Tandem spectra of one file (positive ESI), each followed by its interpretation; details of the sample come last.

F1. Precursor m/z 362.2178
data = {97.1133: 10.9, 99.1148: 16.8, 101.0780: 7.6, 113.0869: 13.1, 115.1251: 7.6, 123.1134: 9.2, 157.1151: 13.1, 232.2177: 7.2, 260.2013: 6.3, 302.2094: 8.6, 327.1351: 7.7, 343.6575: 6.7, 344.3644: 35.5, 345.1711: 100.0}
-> Composition C17H32NO7+; not identified further. A better scan would help confirm this. tR 6.9 min.

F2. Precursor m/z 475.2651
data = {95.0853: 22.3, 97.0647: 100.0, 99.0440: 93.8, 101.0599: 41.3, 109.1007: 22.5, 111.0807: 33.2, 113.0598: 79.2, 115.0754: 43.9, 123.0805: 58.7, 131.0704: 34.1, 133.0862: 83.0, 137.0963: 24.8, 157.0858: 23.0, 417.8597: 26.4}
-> Fragments with one fitting formula: 157.0858 C8H13O3+, 137.0963 C9H13O+, 133.0862 C6H13O3+, 131.0704 C6H11O3+, 123.0805 C8H11O+, 115.0754 C6H11O2+, 113.0598 C6H9O2+, 111.0807 C7H11O+, 101.0599 C5H9O2+, 99.0440 C5H7O2+, 97.0647 C6H9O+, 95.0853 C7H11+. tR 6.6 min.

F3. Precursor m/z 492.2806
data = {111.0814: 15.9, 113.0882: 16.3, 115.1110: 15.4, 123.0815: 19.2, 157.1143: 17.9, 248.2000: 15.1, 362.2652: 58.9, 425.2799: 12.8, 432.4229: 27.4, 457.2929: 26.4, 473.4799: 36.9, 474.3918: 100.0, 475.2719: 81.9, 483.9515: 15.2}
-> Best ion formula, uncertain: C23H42NO10+. A better scan would help confirm this. tR 6.2 min.

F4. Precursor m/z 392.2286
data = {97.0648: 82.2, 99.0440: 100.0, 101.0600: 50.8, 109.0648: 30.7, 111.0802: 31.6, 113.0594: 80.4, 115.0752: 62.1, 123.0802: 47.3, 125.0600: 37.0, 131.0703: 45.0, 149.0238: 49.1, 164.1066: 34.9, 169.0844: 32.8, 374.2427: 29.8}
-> Best ion formula, uncertain: C18H34NO8+. tR 6.4 min.
Annotated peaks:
- 164.1066 = C10H14NO+
- 149.0238 = C8H5O3+
- 131.0703 = C6H11O3+
- 125.0600 = C7H9O2+
- 123.0802 = C8H11O+
- 115.0752 = C6H11O2+
- 113.0594 = C6H9O2+
- 111.0802 = C7H11O+
- 109.0648 = C7H9O+
- 101.0600 = C5H9O2+
- 99.0440 = C5H7O2+
- 97.0648 = C6H9O+

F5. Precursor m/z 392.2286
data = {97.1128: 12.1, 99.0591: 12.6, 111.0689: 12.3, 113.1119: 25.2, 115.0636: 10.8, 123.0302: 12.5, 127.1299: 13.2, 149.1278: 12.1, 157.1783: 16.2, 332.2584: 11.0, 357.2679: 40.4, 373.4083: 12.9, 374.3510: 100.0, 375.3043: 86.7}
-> Best ion formula, uncertain: C18H34NO8+. A better scan would help confirm this. tR 6.4 min.

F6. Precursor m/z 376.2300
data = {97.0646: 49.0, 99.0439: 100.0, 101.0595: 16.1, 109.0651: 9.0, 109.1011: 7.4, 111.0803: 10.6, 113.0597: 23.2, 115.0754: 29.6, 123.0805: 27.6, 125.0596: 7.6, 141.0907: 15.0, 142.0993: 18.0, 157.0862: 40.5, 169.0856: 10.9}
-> Fragments with one fitting formula: 157.0862 C8H13O3+, 141.0907 C8H13O2+, 125.0596 C7H9O2+, 123.0805 C8H11O+, 115.0754 C6H11O2+, 113.0597 C6H9O2+, 111.0803 C7H11O+, 109.1011 C8H13+, 109.0651 C7H9O+, 101.0595 C5H9O2+, 99.0439 C5H7O2+, 97.0646 C6H9O+. tR 6.9 min.

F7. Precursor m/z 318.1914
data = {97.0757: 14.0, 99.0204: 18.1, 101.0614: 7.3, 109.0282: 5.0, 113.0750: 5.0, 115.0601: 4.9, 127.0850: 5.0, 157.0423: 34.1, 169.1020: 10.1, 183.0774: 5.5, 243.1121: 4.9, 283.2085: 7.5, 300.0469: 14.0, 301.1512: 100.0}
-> Composition C15H28NO6+; not identified further. A better scan would help confirm this. tR 6.9 min.

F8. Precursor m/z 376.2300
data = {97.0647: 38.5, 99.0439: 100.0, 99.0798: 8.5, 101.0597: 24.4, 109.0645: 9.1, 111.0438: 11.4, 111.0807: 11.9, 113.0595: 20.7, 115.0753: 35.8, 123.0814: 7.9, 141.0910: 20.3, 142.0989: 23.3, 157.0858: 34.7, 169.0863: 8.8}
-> Candidate ion formulas, none certain: C16H35NNaO7+ 0.65; C22H34NO2S+ 0.35. The first would be C16H35NO7 as [M+Na]+. Under C16H35NNaO7+: peaks explained: 169.0863 C9H13O3+, 157.0858 C8H13O3+, 141.0910 C8H13O2+, 123.0814 C8H11O+, 115.0753 C6H11O2+, 113.0595 C6H9O2+, 111.0807 C7H11O+, 111.0438 C6H7O2+, 109.0645 C7H9O+, 101.0597 C5H9O2+, 99.0798 C6H11O+, 99.0439 C5H7O2+, 97.0647 C6H9O+. tR 6.4 min.

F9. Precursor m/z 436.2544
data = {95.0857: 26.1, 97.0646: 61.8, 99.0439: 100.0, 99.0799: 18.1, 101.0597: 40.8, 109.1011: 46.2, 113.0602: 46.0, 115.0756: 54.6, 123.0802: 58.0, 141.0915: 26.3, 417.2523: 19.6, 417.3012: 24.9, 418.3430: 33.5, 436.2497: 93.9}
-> Fragments with one fitting formula: 141.0915 C8H13O2+, 123.0802 C8H11O+, 115.0756 C6H11O2+, 113.0602 C6H9O2+, 109.1011 C8H13+, 101.0597 C5H9O2+, 99.0439 C5H7O2+, 97.0646 C6H9O+, 95.0857 C7H11+. Candidate ion formulas, none certain: C20H38NO9+ 0.25. tR 6.6 min.

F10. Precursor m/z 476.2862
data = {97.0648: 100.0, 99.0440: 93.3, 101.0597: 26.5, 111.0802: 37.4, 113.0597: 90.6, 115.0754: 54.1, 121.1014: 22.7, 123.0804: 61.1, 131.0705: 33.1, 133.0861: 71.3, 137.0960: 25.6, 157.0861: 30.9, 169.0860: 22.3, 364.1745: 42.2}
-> Best ion formula, uncertain: C23H42NO9+. tR 6.4 min.
Annotated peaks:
- 169.0860 = C9H13O3+
- 157.0861 = C8H13O3+
- 137.0960 = C9H13O+
- 133.0861 = C6H13O3+
- 131.0705 = C6H11O3+
- 123.0804 = C8H11O+
- 121.1014 = C9H13+
- 115.0754 = C6H11O2+
- 113.0597 = C6H9O2+
- 111.0802 = C7H11O+
- 101.0597 = C5H9O2+
- 99.0440 = C5H7O2+
- 97.0648 = C6H9O+

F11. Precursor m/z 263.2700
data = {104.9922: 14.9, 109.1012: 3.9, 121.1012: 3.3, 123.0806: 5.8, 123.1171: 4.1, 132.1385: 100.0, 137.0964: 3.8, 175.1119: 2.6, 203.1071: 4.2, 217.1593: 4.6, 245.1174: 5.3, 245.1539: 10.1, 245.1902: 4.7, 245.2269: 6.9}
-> Best ion formula, uncertain: C14H35N2O2+. tR 6.9 min.
Annotated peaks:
- 132.1385 = C7H18NO+
- 123.1171 = C9H15+

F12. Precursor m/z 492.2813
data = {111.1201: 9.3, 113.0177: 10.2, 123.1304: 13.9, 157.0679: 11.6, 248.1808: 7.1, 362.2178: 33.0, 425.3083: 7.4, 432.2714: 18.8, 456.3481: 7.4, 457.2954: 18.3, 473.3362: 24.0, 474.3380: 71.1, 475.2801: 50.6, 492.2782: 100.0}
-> Best ion formula, uncertain: C23H42NO10+. A better scan would help confirm this. tR 6.6 min.

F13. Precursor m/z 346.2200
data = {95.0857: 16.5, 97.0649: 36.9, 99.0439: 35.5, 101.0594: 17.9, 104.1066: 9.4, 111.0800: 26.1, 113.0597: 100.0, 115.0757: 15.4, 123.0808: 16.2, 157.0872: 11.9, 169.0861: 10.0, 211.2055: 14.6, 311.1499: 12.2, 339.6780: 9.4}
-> Fragments with one fitting formula: 123.0808 C8H11O+, 115.0757 C6H11O2+, 113.0597 C6H9O2+, 104.1066 C5H14NO+, 101.0594 C5H9O2+, 99.0439 C5H7O2+, 97.0649 C6H9O+, 95.0857 C7H11+. tR 6.7 min.

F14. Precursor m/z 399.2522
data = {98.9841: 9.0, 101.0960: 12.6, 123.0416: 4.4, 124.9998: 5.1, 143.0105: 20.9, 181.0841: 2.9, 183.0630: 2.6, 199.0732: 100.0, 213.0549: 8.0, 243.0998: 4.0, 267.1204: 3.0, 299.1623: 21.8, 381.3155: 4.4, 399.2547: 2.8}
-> Best ion formula, uncertain: C25H35O4+. This spectrum alone may not be enough to confirm it. Much of the strong signal is not assigned to this ion. tR 6.2 min.

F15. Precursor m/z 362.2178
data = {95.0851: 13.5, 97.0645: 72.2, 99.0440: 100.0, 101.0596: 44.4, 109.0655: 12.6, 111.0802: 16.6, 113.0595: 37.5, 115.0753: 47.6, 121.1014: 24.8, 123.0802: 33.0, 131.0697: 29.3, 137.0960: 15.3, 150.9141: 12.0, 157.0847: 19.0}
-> C17H32NO7+; most likely C17H28O7 as [M+NH4]+. No structure assigned. tR 6.9 min.
Annotated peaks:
- 137.0960 = C9H13O+
- 131.0697 = C6H11O3+
- 123.0802 = C8H11O+
- 121.1014 = C9H13+
- 115.0753 = C6H11O2+
- 113.0595 = C6H9O2+
- 111.0802 = C7H11O+
- 109.0655 = C7H9O+
- 101.0596 = C5H9O2+
- 99.0440 = C5H7O2+
- 97.0645 = C6H9O+
- 95.0851 = C7H11+

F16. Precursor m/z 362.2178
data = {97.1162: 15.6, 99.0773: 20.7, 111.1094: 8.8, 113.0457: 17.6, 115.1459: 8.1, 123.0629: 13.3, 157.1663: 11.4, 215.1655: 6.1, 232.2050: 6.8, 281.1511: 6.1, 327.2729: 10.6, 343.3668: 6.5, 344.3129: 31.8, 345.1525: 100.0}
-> Best ion formula, uncertain: C17H32NO7+. A better scan would help confirm this. tR 6.5 min.

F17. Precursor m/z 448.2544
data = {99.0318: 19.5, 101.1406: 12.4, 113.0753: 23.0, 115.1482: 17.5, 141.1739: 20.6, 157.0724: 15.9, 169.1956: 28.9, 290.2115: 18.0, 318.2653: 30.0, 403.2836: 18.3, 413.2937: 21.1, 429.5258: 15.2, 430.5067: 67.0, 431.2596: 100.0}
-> Fragments with one fitting formula: 169.1956 C12H25+, 115.1482 C8H19+. tR 6.4 min.

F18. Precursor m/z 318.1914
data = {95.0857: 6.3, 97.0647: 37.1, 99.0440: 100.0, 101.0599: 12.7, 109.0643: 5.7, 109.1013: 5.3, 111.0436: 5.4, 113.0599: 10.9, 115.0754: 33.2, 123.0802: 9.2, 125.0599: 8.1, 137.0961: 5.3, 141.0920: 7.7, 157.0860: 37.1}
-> C15H28NO6+; most likely C15H24O6 as [M+NH4]+. No structure assigned. tR 6.9 min.
Ranked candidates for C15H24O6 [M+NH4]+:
- CC=COC1C(C2COC(C)(C)O2)OC2OC(C)(C)OC21 0.11
- other 0.89
Annotated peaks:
- 157.0860 = C8H13O3+
- 141.0920 = C8H13O2+
- 137.0961 = C9H13O+
- 125.0599 = C7H9O2+
- 123.0802 = C8H11O+
- 115.0754 = C6H11O2+
- 113.0599 = C6H9O2+
- 111.0436 = C6H7O2+
- 109.1013 = C8H13+
- 109.0643 = C7H9O+
- 101.0599 = C5H9O2+
- 99.0440 = C5H7O2+
- 97.0647 = C6H9O+
- 95.0857 = C7H11+

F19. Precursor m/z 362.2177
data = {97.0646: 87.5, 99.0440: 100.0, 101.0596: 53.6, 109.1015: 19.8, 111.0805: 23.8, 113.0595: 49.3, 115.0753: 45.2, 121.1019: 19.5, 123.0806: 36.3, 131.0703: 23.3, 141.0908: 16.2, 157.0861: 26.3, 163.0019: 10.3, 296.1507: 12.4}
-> C17H32NO7+; most likely C17H28O7 as [M+NH4]+. No structure assigned. tR 6.7 min.
Annotated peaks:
- 157.0861 = C8H13O3+
- 141.0908 = C8H13O2+
- 131.0703 = C6H11O3+
- 123.0806 = C8H11O+
- 121.1019 = C9H13+
- 115.0753 = C6H11O2+
- 113.0595 = C6H9O2+
- 111.0805 = C7H11O+
- 109.1015 = C8H13+
- 101.0596 = C5H9O2+
- 99.0440 = C5H7O2+
- 97.0646 = C6H9O+

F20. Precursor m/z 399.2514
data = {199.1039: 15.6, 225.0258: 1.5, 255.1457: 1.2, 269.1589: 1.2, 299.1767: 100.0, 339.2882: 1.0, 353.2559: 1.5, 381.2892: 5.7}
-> Best ion formula, uncertain: C18H40O7P+. A better scan would help confirm this. tR 6.9 min.
Ranked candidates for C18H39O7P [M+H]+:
- Tri(butoxyethyl)phosphate, CCCCOCCOP(=O)(OCCOCCCC)OCCOCCCC 0.38
- other 0.62
Annotated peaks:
- 299.1767 = C16H28O3P+

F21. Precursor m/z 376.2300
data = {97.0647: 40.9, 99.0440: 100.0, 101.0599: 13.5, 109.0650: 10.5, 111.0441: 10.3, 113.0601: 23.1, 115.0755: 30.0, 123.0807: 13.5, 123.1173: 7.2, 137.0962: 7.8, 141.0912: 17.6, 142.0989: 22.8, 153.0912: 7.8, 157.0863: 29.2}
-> Fragments with one fitting formula: 157.0863 C8H13O3+, 153.0912 C9H13O2+, 141.0912 C8H13O2+, 137.0962 C9H13O+, 123.1173 C9H15+, 123.0807 C8H11O+, 115.0755 C6H11O2+, 113.0601 C6H9O2+, 111.0441 C6H7O2+, 109.0650 C7H9O+, 101.0599 C5H9O2+, 99.0440 C5H7O2+, 97.0647 C6H9O+. Candidate ion formulas, none certain: C22H34NO2S+ 0.45. tR 6.7 min.

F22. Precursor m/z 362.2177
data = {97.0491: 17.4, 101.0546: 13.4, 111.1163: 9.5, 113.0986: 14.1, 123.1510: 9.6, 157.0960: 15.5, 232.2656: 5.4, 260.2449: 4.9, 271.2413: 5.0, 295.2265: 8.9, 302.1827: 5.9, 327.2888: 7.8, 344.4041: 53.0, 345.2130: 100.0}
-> Best ion formula, uncertain: C17H32NO7+. A better scan would help confirm this. tR 6.3 min.

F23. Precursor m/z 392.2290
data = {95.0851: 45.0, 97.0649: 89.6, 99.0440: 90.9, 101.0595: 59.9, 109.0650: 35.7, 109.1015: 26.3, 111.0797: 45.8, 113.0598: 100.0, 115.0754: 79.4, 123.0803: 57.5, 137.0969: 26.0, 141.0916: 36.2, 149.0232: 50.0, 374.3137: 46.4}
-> Best ion formula, uncertain: C18H34NO8+. tR 6.8 min.
Annotated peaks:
- 149.0232 = C8H5O3+
- 141.0916 = C8H13O2+
- 137.0969 = C9H13O+
- 123.0803 = C8H11O+
- 115.0754 = C6H11O2+
- 113.0598 = C6H9O2+
- 111.0797 = C7H11O+
- 109.1015 = C8H13+
- 109.0650 = C7H9O+
- 101.0595 = C5H9O2+
- 99.0440 = C5H7O2+
- 97.0649 = C6H9O+
- 95.0851 = C7H11+

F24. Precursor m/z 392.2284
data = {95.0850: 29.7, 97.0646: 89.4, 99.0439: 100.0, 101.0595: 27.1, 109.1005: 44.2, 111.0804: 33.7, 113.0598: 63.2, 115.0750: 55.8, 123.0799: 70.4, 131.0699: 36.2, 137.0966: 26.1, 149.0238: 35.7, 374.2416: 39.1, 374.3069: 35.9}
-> Best ion formula, uncertain: C18H34NO8+. tR 6.5 min.
Annotated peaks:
- 149.0238 = C8H5O3+
- 137.0966 = C9H13O+
- 131.0699 = C6H11O3+
- 123.0799 = C8H11O+
- 115.0750 = C6H11O2+
- 113.0598 = C6H9O2+
- 111.0804 = C7H11O+
- 109.1005 = C8H13+
- 101.0595 = C5H9O2+
- 99.0439 = C5H7O2+
- 97.0646 = C6H9O+
- 95.0850 = C7H11+

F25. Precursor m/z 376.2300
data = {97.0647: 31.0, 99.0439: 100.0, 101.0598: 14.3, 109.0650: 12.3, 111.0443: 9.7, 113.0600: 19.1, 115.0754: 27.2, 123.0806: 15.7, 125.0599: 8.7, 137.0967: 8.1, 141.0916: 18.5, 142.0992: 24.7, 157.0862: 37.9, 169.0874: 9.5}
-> Candidate ion formulas, none certain: C16H35NNaO7+ 0.75. The first would be C16H35NO7 as [M+Na]+. Under C16H35NNaO7+: fragments: 157.0862 C8H13O3+, 141.0916 C8H13O2+, 137.0967 C9H13O+, 125.0599 C7H9O2+, 123.0806 C8H11O+, 115.0754 C6H11O2+, 113.0600 C6H9O2+, 111.0443 C6H7O2+, 109.0650 C7H9O+, 101.0598 C5H9O2+, 99.0439 C5H7O2+, 97.0647 C6H9O+. tR 6.2 min.

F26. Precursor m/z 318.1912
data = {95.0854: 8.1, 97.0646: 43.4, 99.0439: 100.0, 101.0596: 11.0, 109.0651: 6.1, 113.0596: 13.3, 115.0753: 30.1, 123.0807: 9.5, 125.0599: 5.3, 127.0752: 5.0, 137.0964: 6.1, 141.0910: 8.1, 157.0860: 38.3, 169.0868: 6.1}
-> C15H28NO6+; most likely C15H24O6 as [M+NH4]+. No structure assigned. tR 6.5 min.
Ranked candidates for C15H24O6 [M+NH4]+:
- CC=COC1C(C2COC(C)(C)O2)OC2OC(C)(C)OC21 0.11
- other 0.89
Annotated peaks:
- 169.0868 = C9H13O3+
- 157.0860 = C8H13O3+
- 141.0910 = C8H13O2+
- 137.0964 = C9H13O+
- 127.0752 = C7H11O2+
- 125.0599 = C7H9O2+
- 123.0807 = C8H11O+
- 115.0753 = C6H11O2+
- 113.0596 = C6H9O2+
- 109.0651 = C7H9O+
- 101.0596 = C5H9O2+
- 99.0439 = C5H7O2+
- 97.0646 = C6H9O+
- 95.0854 = C7H11+

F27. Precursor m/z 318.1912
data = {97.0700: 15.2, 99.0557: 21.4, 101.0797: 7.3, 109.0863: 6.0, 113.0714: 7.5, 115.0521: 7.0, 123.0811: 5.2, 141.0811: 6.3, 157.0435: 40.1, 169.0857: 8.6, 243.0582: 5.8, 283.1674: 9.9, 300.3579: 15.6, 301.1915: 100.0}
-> Composition C15H28NO6+; not identified further. A better scan would help confirm this. Much of the strong signal is not assigned to this ion. tR 6.5 min.

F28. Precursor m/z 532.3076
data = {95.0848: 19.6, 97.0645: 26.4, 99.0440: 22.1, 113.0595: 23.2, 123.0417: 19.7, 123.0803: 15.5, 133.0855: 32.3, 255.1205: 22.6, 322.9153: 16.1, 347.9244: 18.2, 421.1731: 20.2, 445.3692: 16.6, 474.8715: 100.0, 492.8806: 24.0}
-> Fragments with one fitting formula: 123.0803 C8H11O+, 113.0595 C6H9O2+, 99.0440 C5H7O2+, 97.0645 C6H9O+. tR 6.4 min.

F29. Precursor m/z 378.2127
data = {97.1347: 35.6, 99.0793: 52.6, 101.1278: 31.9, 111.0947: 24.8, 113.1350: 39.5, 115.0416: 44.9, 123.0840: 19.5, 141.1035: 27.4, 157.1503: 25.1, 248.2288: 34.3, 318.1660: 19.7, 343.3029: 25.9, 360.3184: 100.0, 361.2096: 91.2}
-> Best ion formula, uncertain: C17H32NO8+. A better scan would help confirm this. tR 6.9 min.

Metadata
Mass spectrometer: LTQ Velos ETD
Method: LC-MS/MS lipidomics positive mode
Run type: blank
Title: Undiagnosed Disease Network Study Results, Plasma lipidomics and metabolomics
